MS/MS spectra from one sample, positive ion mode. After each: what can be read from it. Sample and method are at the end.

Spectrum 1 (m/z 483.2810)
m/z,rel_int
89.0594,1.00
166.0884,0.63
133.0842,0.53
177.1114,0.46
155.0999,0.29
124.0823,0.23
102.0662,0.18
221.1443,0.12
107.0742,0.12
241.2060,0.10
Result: Fragments with one fitting formula: 89.0594 C4H9O2+. Eluted at 2.8 min.

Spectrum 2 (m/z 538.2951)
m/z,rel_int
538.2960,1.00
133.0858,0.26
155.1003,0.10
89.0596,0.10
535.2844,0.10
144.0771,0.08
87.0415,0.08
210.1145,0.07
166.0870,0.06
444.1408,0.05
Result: Fragments with one fitting formula: 133.0858 C6H13O3+, 89.0596 C4H9O2+. Eluted at 2.8 min.

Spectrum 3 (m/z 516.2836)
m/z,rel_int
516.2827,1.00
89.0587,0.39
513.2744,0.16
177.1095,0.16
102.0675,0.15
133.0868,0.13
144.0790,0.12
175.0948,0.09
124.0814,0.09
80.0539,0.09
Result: Fragments with one fitting formula: 89.0587 C4H9O2+. Eluted at 2.8 min.

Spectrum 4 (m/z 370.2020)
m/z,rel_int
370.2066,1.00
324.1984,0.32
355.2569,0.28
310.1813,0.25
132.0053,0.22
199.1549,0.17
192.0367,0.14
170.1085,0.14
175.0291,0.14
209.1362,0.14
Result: Mass differences fit C2H4O2 to 310.1813. Eluted at 3.5 min.

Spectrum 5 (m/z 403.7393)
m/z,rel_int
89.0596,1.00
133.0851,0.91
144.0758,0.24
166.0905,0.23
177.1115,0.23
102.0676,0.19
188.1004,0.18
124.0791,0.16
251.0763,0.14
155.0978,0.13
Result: Fragments with one fitting formula: 144.0758 C5H10N3O2+, 89.0596 C4H9O2+. Eluted at 2.7 min.

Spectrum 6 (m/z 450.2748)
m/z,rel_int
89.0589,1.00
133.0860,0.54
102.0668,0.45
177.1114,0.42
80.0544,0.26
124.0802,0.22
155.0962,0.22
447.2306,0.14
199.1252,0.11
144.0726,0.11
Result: Fragments with one fitting formula: 133.0860 C6H13O3+, 89.0589 C4H9O2+. Eluted at 2.7 min.

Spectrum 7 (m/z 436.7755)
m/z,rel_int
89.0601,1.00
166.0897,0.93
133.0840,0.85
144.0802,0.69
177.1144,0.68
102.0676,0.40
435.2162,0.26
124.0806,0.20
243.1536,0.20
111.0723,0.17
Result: Fragments with one fitting formula: 144.0802 C10H10N+, 89.0601 C4H9O2+. Eluted at 2.7 min.

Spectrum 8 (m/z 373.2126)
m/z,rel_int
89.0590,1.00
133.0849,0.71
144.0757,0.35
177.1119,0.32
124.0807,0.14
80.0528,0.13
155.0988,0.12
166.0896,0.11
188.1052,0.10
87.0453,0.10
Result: Likely magnesium adduct ion: MgC11H33N4O8+. Estimated probability 0.58. Eluted at 2.7 min.

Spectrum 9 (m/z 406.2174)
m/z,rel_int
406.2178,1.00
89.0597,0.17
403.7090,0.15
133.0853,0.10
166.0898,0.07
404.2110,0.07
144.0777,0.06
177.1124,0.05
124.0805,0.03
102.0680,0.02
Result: Fragments with one fitting formula: 89.0597 C4H9O2+. Eluted at 2.7 min.

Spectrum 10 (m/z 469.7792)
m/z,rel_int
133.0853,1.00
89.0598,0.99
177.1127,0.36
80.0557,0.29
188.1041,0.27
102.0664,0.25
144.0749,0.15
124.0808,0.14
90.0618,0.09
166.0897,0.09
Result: Fragments with one fitting formula: 89.0598 C4H9O2+. Eluted at 2.7 min.

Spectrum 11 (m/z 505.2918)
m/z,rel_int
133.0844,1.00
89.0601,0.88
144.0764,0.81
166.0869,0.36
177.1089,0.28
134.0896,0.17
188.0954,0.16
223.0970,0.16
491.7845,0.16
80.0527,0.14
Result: Fragments with one fitting formula: 89.0601 C4H9O2+. Eluted at 2.8 min.

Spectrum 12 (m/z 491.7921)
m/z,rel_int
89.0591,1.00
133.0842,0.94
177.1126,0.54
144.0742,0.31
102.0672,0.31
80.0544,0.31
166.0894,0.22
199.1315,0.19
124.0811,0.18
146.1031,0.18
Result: Fragments with one fitting formula: 89.0591 C4H9O2+. Eluted at 2.8 min.

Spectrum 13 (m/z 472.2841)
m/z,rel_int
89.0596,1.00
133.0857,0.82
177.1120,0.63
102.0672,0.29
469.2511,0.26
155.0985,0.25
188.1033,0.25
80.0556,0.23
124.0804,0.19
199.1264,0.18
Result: Fragments with one fitting formula: 133.0857 C6H13O3+, 89.0596 C4H9O2+. Eluted at 2.8 min.

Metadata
Species: Homo sapiens
Acquired on: maXis
Run details: clinical group: healthy; method: reverse phase C18, ESI positive, maXis II; extract: methanol-water (1:1); material: feces
Title: twin study
Repository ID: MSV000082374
